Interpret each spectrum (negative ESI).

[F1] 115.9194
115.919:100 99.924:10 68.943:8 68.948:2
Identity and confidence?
Reads as inorganic or metal-containing ion. (p = 0.80). Elutes at 11.2 min. CE 21.5.

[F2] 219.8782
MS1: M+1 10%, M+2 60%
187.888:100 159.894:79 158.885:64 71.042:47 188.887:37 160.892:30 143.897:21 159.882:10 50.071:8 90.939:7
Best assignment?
Reads as inorganic or metal-containing ion. (p = 0.80). Elutes at 11.2 min. CE 21.5.

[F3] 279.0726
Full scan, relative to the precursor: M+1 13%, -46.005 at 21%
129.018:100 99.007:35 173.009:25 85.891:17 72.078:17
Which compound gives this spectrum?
Ion formula probably C10H15O9-. A better scan would help confirm this. Elutes at 11.2 min. CE 21.5.

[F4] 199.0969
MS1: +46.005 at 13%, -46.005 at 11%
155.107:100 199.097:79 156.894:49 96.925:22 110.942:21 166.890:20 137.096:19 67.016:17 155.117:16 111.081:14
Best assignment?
Ion formula probably C10H15O4-. A better scan would help confirm this. Elutes at 11.2 min. CE 21.5.

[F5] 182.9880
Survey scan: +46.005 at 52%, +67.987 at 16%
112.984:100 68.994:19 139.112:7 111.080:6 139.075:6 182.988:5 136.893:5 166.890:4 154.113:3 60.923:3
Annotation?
Reads as inorganic or metal-containing ion. (p = 0.80). Elutes at 11.2 min. CE 21.5.

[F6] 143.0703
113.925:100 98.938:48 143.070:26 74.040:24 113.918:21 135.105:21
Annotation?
Reads as inorganic or metal-containing ion. A better scan would help confirm this. (p = 0.78) The spectrum may be mixed. Elutes at 11.2 min. CE 21.5.

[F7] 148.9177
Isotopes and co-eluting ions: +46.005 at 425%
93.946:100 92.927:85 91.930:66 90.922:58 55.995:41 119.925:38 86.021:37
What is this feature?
Reads as inorganic or metal-containing ion. (p = 0.80). Elutes at 11.2 min. CE 21.5.

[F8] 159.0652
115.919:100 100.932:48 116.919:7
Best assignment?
Reads as inorganic or metal-containing ion. (p = 0.80) The spectrum may be mixed. Elutes at 11.2 min. CE 21.5.

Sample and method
Source: Solanum lycopersicum
MS platform: Thermo Q Exactive Plus Orbitrap
Study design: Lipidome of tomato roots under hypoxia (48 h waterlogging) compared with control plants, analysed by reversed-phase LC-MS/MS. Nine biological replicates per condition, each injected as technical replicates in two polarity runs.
Sample: strain: Moneymaker; material: roots; treatment: hypoxia (48 h waterlogging); extract: isopropanol/chloroform/methanol lipid extraction; method: C30 reversed phase, negative mode
Data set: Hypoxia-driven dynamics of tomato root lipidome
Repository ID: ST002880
